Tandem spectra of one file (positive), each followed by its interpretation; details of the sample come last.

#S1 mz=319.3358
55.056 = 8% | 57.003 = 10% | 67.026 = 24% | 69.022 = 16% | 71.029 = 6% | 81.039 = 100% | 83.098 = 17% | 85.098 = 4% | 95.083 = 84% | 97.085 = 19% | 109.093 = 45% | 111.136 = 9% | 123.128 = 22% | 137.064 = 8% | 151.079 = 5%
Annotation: The ion is C23H43+. A better scan would help confirm this. Some main peaks are unassigned, so the spectrum may be mixed. tR 1178 s.

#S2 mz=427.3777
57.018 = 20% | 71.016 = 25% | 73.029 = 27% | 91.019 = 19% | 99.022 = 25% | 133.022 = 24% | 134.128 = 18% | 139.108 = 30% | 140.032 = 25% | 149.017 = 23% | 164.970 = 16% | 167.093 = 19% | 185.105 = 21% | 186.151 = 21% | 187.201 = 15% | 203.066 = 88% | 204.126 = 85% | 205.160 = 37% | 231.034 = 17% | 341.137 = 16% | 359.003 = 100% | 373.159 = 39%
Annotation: The ion is C26H51O4+. A better scan would help confirm this. Some main peaks are unassigned, so the spectrum may be mixed. tR 1179 s.

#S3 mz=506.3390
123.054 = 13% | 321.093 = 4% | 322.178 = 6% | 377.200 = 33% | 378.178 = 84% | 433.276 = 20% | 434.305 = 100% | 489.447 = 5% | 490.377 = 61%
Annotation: Ion formula probably C29H49NO4P+. A better scan would help confirm this. Some main peaks are unassigned, so the spectrum may be mixed. tR 1181 s.

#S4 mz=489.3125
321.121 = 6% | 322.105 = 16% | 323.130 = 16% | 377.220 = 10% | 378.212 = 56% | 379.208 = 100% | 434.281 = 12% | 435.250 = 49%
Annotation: The ion is C29H46O4P+. A better scan would help confirm this. Some main peaks are unassigned, so the spectrum may be mixed. tR 1180 s.

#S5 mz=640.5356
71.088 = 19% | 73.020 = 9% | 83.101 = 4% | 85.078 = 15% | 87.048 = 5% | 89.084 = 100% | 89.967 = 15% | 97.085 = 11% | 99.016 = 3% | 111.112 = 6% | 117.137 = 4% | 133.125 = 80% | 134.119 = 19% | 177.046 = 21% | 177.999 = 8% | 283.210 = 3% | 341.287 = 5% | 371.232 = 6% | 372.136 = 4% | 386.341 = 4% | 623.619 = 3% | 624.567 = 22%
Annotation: The ion is C34H74NO9+. A better scan would help confirm this. Some main peaks are unassigned, so the spectrum may be mixed. tR 1180 s.

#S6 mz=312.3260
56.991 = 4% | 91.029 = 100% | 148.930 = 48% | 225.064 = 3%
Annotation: Ion formula probably C20H42NO+. A better scan would help confirm this. Some main peaks are unassigned, so the spectrum may be mixed. tR 1186 s.

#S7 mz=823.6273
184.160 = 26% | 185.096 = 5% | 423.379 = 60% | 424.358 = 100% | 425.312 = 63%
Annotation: Ion formula probably C46H88NaO10+. A better scan would help confirm this. tR 1176 s.

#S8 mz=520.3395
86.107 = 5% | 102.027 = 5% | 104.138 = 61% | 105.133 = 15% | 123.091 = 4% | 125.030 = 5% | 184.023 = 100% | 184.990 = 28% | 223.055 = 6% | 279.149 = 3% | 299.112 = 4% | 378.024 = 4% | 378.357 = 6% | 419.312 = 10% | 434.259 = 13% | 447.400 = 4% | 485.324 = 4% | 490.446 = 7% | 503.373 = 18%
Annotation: Ion formula probably C26H51NO7P+. Some main peaks are unassigned, so the spectrum may be mixed. tR 1181 s.

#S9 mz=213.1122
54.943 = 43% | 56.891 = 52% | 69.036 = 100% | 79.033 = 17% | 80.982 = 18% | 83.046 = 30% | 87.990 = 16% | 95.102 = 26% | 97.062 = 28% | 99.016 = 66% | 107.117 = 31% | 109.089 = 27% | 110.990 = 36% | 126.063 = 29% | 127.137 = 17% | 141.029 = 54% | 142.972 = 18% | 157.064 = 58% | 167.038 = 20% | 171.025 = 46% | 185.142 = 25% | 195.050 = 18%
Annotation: Ion formula probably C11H17O4+. Some main peaks are unassigned, so the spectrum may be mixed. tR 1180 s.

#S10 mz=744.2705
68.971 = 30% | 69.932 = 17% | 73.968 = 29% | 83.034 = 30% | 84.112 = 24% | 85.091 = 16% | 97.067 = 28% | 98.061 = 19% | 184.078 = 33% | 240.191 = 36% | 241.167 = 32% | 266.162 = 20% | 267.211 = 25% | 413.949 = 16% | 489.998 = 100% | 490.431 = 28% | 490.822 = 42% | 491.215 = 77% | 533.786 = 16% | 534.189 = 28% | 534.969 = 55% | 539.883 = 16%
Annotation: Ion formula probably C33H46NO18+. A better scan would help confirm this. Some main peaks are unassigned, so the spectrum may be mixed. tR 1181 s.

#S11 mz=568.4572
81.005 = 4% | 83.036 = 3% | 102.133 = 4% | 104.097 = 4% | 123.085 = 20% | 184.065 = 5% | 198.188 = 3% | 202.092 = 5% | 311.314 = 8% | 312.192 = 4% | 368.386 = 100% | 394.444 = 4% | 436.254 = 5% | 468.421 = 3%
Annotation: Ion formula probably C33H62NO6+. tR 1185 s.

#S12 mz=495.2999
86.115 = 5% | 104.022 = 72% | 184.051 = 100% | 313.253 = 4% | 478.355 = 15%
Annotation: Ion formula probably C29H45NaO3P+. Another ion of the same compound would help confirm this. tR 1176 s.

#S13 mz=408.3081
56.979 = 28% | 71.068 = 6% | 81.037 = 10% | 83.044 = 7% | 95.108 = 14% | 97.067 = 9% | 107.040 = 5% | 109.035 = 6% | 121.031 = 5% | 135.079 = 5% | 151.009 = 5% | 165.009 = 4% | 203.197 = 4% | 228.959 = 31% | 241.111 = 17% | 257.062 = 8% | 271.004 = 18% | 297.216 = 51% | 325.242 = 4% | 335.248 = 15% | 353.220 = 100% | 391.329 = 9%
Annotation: Ion formula probably C22H43NNaO4+. Another ion of the same compound would help confirm this. Some main peaks are unassigned, so the spectrum may be mixed. tR 1180 s.

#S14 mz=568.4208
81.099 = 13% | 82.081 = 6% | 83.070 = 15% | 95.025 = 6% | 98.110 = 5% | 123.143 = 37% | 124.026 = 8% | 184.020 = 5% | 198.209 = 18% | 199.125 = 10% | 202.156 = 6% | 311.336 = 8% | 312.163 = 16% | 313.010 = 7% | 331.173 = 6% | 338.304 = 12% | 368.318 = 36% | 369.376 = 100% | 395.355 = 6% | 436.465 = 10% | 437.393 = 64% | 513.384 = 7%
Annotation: Ion formula probably C32H58NO7+. A better scan would help confirm this. tR 1188 s.

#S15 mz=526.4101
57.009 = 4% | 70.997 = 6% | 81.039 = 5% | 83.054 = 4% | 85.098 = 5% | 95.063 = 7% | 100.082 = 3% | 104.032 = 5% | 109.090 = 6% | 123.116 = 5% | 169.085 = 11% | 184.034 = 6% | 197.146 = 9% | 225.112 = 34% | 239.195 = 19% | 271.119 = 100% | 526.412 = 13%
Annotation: The ion is C30H56NO6+. A better scan would help confirm this. tR 1184 s.

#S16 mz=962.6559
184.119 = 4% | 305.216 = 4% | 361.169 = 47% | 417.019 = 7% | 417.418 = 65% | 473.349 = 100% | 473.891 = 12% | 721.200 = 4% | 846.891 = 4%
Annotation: Ion formula probably C58H94NO6P2+. Another ion of the same compound would help confirm this. tR 1175 s.

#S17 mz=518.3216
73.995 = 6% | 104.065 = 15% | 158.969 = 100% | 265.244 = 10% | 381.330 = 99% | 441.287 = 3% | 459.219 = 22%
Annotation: The ion is C24H50NNaO7P+. Another ion of the same compound would help confirm this. Some main peaks are unassigned, so the spectrum may be mixed. tR 1181 s.

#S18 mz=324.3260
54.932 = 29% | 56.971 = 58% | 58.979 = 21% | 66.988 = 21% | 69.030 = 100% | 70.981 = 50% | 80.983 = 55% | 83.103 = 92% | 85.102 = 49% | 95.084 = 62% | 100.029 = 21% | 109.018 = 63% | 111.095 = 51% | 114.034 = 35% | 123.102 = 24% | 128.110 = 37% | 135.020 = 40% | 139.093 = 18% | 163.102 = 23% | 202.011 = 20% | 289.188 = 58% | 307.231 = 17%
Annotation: Formula: undetermined. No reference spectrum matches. tR 1175 s.

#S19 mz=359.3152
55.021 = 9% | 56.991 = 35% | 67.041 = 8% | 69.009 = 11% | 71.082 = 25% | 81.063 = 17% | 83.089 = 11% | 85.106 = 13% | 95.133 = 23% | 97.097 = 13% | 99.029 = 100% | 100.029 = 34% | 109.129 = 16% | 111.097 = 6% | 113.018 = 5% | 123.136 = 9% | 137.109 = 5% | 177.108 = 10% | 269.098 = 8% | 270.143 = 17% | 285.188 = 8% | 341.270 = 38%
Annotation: The ion is C21H43O4+. A better scan would help confirm this. Some main peaks are unassigned, so the spectrum may be mixed. tR 1181 s.

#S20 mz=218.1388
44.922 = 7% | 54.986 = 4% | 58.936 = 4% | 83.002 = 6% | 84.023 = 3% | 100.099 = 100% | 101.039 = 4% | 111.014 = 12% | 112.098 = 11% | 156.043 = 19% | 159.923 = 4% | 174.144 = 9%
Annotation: Ion formula probably C10H20NO4+. Some main peaks are unassigned, so the spectrum may be mixed. tR 1179 s.

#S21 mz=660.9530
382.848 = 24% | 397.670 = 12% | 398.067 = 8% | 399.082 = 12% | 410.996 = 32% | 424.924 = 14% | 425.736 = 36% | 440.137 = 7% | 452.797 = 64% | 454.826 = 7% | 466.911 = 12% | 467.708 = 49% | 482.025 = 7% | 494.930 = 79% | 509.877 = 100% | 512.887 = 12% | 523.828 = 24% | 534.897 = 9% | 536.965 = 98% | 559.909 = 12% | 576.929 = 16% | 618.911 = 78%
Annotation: Reads as inorganic or metal-containing ion. tR 1177 s.

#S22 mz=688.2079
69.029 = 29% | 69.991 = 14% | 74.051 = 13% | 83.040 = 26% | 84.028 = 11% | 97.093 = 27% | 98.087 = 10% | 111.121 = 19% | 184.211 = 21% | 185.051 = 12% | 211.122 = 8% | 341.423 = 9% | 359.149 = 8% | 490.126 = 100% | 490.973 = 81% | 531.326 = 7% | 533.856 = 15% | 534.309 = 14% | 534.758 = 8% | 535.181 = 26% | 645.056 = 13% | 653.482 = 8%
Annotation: Ion formula probably C29H38NO18+. Some main peaks are unassigned, so the spectrum may be mixed. tR 1184 s.

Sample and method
Organism or sample type: Homo sapiens
Acquired on: Orbitrap Eclipse
Preparation in this study: NIST SRM 1950 plasma lipid extract, capillary nanoLC, nanoelectrospray, Orbitrap Eclipse; data-dependent MS/MS acquired in Orbitrap or linear ion trap.
Sample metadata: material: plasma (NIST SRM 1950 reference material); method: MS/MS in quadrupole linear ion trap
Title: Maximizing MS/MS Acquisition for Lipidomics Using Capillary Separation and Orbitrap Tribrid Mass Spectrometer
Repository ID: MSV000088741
